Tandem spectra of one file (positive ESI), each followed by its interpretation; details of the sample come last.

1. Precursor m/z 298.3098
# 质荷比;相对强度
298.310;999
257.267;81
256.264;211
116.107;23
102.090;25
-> The ion is C19H40NO+. A better scan would help confirm this. RT = 9.3 min

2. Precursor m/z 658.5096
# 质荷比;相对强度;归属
658.506;171;precursor
459.279;429;C20H43O11+
177.111;453;C8H17O4+
133.085;999;C6H13O3+
89.059;253;C4H9O2+
-> Tentative composition C33H72NO11+. RT = 8.1 min.
Possible structures for C33H68O11 [M+NH4]+ (probability): C13-Alcohol-10-ethoxylate, CCCCCCCCCCCCCOCCOCCOCCOCCOCCOCCOCCOCCOCCOCCO: 19%; CCCCCCCCCCCC(C)OCCOCCOCCOCCOCCOCCOCCOCCOCCOCCO: 6%; not listed: 75%

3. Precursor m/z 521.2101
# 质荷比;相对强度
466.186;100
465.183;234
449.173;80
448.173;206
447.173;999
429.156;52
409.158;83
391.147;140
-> Formula candidates: C23H34N2NaO10+ (92% of fragment height). RT = 6.4 min

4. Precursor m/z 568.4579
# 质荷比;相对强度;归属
568.457;290;precursor
370.361;57;
369.356;294;
368.353;999;C23H46NO2+
328.321;48;C20H42NO2+
312.299;54;
311.296;316;
282.279;55;C18H36NO+
123.116;150;C9H15+
102.092;42;
-> C33H62NO6+; most likely C33H61NO6 as [M+H]+. No structure assigned. RT = 8.6 min.
Possible structures for C33H61NO6 [M+H]+ (probability): CCCCCCCCCCCCCCCCCC(=O)OCCN1C(C)(C)CC(OC(=O)CCC(=O)O)CC1(C)C (in silico): 22%; not listed: 78%

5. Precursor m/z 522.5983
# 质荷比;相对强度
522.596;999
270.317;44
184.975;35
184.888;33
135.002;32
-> Tentative composition C36H76N+. A better scan would help confirm this. RT = 12.3 min

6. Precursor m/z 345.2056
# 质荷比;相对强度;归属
327.195;465;C21H27O3+
309.188;258;
285.146;222;C18H21O3+
271.134;166;
265.106;159;
209.082;293;
202.131;173;
201.127;999;C14H17O+
191.142;154;C13H19O+
173.133;477;C13H17+
167.034;238;C8H7O4+
159.079;338;C11H11O+
149.132;414;C11H17+
131.085;192;C10H11+
-> C21H29O4+; most likely C21H28O4 as [M+H]+. No structure assigned. RT = 7.0 min

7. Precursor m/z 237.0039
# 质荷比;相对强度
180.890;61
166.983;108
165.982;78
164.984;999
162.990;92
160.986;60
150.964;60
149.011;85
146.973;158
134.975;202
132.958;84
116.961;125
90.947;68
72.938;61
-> Likely inorganic or metal-containing ion. RT = 13.5 min

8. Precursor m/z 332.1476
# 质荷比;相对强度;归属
177.993;49;
150.064;103;
149.059;999;C9H9O2+
105.034;132;C7H5O+
-> [M+NH4]+ of C18H18O5; probably Diethylene glycol dibenzoate, O=C(OCCOCCOC(=O)c1ccccc1)c1ccccc1 or a near isomer. RT = 13.9 min.
Possible structures for C18H18O5 [M+NH4]+ (probability): Diethylene glycol dibenzoate, O=C(OCCOCCOC(=O)c1ccccc1)c1ccccc1: 49%; not listed: 51%

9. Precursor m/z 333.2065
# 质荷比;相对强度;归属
210.088;66;
209.081;162;C11H13O4+
182.081;160;
167.033;164;C8H7O4+
165.054;223;C9H9O3+
150.062;193;
149.059;999;C9H9O2+
149.018;89;
147.042;103;C9H7O2+
136.075;604;
131.001;77;
119.087;68;
119.050;78;
105.033;179;C7H5O+
-> C20H29O4+; most likely C20H28O4 as [M+H]+. No structure assigned. RT = 6.1 min.
Possible structures for C20H28O4 [M+H]+ (probability): Hulupone, CC(C)=CCC1(CC=C(C)C)C(=O)C(O)=C(C(=O)CC(C)C)C1=O: 17%; not listed: 83%

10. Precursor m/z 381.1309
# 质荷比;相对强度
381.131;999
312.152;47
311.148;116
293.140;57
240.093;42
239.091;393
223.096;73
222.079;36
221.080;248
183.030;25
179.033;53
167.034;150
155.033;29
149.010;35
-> Formula candidates: C16H22N4O5P+ (96% of fragment height); C14H25N2O8S+ (92% of fragment height). RT = 6.6 min

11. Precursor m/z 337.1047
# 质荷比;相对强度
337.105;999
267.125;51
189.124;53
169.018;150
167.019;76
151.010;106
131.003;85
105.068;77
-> The ion is C18H18NaO5+. Another ion of the same compound would help confirm this. RT = 6.5 min

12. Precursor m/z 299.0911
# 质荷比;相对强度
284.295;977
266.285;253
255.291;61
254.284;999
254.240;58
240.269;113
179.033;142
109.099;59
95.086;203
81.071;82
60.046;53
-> Tentative composition C17H15O5+. This spectrum alone may not be enough to confirm it. Some main peaks are unassigned, so the spectrum may be mixed. RT = 6.8 min

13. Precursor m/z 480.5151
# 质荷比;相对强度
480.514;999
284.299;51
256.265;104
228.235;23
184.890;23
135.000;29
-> Tentative composition C32H66NO+. A better scan would help confirm this. RT = 13.1 min

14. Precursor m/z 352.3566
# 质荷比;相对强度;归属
352.357;999;precursor
100.075;205;C5H10NO+
83.074;74;
-> The ion is C23H46NO+. A better scan would help confirm this. RT = 9.9 min

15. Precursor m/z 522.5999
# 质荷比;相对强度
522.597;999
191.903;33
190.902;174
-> Tentative composition C36H76N+. A better scan would help confirm this. RT = 11.0 min

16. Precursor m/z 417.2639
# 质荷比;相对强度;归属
294.142;203;
293.138;999;C16H21O5+
291.158;64;C17H23O4+
276.134;79;
275.127;361;C16H19O4+
273.148;67;C17H21O3+
258.119;53;
257.118;121;
235.096;182;C13H15O4+
223.099;52;
221.080;248;C12H13O4+
218.092;49;
217.084;232;C13H13O3+
203.070;328;C12H11O3+
-> Tentatively Colupox a, CC(C)=CCC1(CC=C(C)C)C(=O)C(C(=O)C(C)C)=C2OC(C(C)(C)O)CC2=C1O (C25H36O5, [M+H]+). RT = 7.7 min.
Possible structures for C25H36O5 [M+H]+ (probability): Colupox a, CC(C)=CCC1(CC=C(C)C)C(=O)C(C(=O)C(C)C)=C2OC(C(C)(C)O)CC2=C1O: 54%; CC(C)=CCC1=C2OC(C(C)(C)O)CC2(CC=C(C)C)C(=O)C(C(=O)C(C)C)=C1O: 7%; Colupox b, CC(C)=CCC12CC(C(C)C)OC1=C(CC1OC1(C)C)C(O)=C(C(=O)C(C)C)C2=O: 3%; not listed: 36%

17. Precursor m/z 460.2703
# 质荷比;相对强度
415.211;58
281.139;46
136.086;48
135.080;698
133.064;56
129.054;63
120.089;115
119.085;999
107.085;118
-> Fragments with one fitting formula: 119.085 C9H11+, 107.085 C8H11+. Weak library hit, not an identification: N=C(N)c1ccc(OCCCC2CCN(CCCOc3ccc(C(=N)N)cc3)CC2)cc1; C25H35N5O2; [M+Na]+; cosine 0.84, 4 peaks. RT = 6.3 min

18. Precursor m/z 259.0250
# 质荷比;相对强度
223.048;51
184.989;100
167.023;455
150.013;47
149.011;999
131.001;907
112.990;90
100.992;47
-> Likely metal adduct ion. RT = 7.9 min

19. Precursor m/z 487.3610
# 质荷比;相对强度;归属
487.362;999;precursor
171.100;38;C9H15O3+
153.091;42;
150.097;12;
149.095;103;C10H13O+
134.102;23;
133.101;288;C10H13+
127.074;23;C7H11O2+
111.080;13;C7H11O+
91.055;33;C7H7+
-> Tentative composition C25H52NaO7+. Another ion of the same compound would help confirm this. RT = 8.2 min

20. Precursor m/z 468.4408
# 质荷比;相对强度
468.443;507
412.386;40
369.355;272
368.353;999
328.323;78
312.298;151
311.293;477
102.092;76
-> Formula candidates: C29H58NO3+ (58% of fragment height). If right, neutral C29H57NO3, [M+H]+. If C29H58NO3+: peaks explained: 368.353 C23H46NO2+, 311.293 C20H39O2+, 102.092 C5H12NO+. RT = 8.5 min

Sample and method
Source given for the study: food metagenome
Instrument: maXis
Study design: A survey of commercially available and homemade beverages (beer, wine, spirits, coffee, tea, milk, juices, soda, kombucha) profiled by untargeted LC-MS/MS for a global foodomics reference. Samples are different beverage types without designed replicates or interventions.
This injection: beverage category: beer; extract: ethanol extraction; method: C18 RP-UHPLC, positive mode, Bruker maXis Impact; material: home brewed beer
Title: GFOP beverage
Keywords: food, beverage
